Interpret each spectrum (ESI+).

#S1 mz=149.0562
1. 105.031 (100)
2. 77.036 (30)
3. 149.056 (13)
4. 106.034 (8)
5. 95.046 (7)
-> Formula candidates: C4H9N2O4+, score 0.66. The first would be C4H8N2O4 as [M+H]+. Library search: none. Retention time: 3.7 min.

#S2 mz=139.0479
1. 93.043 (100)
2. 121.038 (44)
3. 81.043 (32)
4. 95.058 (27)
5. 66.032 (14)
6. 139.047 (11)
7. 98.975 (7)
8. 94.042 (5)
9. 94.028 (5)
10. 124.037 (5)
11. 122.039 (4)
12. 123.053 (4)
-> Losses from the precursor: H2O to 121.038, CO2 to 95.058, CH2O2 to 93.043. Formula candidates: C4H8N2NaO2+, score 0.26. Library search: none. Retention time: 0.3 min.

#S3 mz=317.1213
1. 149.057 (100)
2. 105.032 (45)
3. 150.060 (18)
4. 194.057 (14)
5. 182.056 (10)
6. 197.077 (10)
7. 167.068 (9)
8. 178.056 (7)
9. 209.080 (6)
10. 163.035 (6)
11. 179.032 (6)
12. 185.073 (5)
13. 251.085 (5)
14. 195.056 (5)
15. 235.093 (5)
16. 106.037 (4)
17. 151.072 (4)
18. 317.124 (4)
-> Best ion formula, uncertain: C14H21O8+. This scan alone may not settle the call. Much of the strong signal is not assigned to this ion. Retention time: 2.6 min.

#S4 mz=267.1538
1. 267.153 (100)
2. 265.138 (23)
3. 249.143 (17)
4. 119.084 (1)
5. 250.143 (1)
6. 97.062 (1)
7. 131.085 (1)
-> Losses from the precursor: H2O to 249.143. Formula candidates: C14H23N2OS+, score 0.64; C10H23N2O6+, score 0.19. The first would be C14H22N2OS as [M+H]+. Under C14H23N2OS+: fragment formulas: 249.143 C14H21N2S+, 119.084 C9H11+. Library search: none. Retention time: 3.4 min.

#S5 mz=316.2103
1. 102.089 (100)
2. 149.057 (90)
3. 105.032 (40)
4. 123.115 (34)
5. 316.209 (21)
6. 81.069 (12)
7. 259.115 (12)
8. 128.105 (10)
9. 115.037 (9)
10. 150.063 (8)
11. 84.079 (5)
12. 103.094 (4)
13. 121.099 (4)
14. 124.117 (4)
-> Ion formula C16H30NO5+; adduct and structure open. This scan alone may not settle the call. Retention time: 2.4 min.

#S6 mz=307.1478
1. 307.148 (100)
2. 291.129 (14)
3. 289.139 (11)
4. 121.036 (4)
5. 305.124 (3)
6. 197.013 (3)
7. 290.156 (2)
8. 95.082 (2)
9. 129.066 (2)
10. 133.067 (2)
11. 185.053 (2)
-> Losses from the precursor: H2O to 289.139. Formula candidates: C12H23N2O7+, score 0.10. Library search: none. Retention time: 3.7 min.

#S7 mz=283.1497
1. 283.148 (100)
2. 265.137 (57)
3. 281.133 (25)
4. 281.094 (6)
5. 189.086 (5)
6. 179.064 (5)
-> Best ion formula, uncertain: C13H24NaO5+. This scan alone may not settle the call. Retention time: 2.9 min.

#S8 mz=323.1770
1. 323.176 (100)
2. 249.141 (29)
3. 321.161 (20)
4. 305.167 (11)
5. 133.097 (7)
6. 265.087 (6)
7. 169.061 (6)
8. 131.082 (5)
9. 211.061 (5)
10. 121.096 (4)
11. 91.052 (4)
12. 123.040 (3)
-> Losses from the precursor: H2O to 305.167. Formula candidates: C20H23N2O2+, score 0.73. The first would be C20H22N2O2 as [M+H]+. Under C20H23N2O2+: main product ions: 305.167 C20H21N2O+, 249.141 C17H17N2+, 133.097 C5H13N2O2+, 131.082 C5H11N2O2+, 121.096 C4H13N2O2+, 91.052 C7H7+. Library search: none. Retention time: 4.1 min.

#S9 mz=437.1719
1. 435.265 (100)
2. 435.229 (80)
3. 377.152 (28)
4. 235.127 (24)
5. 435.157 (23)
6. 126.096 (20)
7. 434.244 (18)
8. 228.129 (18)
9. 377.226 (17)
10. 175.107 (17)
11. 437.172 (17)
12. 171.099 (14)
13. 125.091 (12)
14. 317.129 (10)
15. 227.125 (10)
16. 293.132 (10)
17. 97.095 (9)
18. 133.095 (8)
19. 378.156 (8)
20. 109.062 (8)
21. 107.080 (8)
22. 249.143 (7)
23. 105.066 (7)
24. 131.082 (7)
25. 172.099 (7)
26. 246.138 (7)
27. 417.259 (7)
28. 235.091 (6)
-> Losses from the precursor: C2H4O2 to 377.152. Fragments with one fitting formula: 107.080 C3H11N2O2+. Formula: undetermined. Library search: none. Retention time: 4.7 min.

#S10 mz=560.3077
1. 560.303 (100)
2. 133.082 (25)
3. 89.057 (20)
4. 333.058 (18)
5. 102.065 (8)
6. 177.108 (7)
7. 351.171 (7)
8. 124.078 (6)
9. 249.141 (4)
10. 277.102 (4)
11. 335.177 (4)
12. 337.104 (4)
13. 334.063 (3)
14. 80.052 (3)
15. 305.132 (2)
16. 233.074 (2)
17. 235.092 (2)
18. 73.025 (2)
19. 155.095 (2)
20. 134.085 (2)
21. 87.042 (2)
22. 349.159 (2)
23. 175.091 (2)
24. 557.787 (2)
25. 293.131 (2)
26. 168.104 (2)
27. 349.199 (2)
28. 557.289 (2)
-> Best ion formula, uncertain: C27H46NO11+. This scan alone may not settle the call. Retention time: 3.9 min.

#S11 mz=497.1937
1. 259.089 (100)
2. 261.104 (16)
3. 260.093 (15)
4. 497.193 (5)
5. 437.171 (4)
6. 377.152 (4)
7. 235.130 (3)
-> Formula candidates: C26H29N2O8+, score 0.10. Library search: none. Retention time: 4.7 min.

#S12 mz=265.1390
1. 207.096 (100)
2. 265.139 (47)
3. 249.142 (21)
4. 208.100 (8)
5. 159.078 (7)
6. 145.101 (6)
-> Best ion formula, uncertain: C13H22NaO4+. This ion alone may not settle the call. Much of the strong signal is not assigned to this ion. Retention time: 3.2 min.

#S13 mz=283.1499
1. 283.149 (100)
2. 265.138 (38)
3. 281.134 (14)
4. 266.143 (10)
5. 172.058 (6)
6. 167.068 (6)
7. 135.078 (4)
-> Best ion formula, uncertain: C13H24NaO5+. This scan alone may not settle the call. Retention time: 2.9 min.

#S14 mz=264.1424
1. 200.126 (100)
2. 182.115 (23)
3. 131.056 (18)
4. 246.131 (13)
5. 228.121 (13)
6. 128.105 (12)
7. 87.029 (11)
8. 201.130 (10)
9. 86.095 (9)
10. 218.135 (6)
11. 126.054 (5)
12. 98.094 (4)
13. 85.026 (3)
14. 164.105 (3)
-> Losses from the precursor: H2O to 246.131, 2 H2O to 228.121, CH2O2 + H2O to 200.126. Formula candidates: C11H22NO6+, score 0.63. The first would be C11H21NO6 as [M+H]+. Under C11H22NO6+: fragments: 228.121 C11H18NO4+, 200.126 C10H18NO3+, 126.054 C6H8NO2+. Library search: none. Retention time: 0.5 min.

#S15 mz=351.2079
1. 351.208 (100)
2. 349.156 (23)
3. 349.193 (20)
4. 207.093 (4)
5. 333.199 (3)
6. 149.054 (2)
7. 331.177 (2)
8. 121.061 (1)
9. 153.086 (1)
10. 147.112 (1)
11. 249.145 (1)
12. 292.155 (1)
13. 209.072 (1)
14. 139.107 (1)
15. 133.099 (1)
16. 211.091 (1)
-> Losses from the precursor: H2O to 333.199. Fragments with one fitting formula: 147.112 C6H15N2O2+. Formula: undetermined. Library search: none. Retention time: 4.1 min.

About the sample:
Organism: Homo sapiens
Mass spectrometer: maXis
Clinical group: pregnant
Material: rectal swab
Treatment: after probiotic supplement
Method: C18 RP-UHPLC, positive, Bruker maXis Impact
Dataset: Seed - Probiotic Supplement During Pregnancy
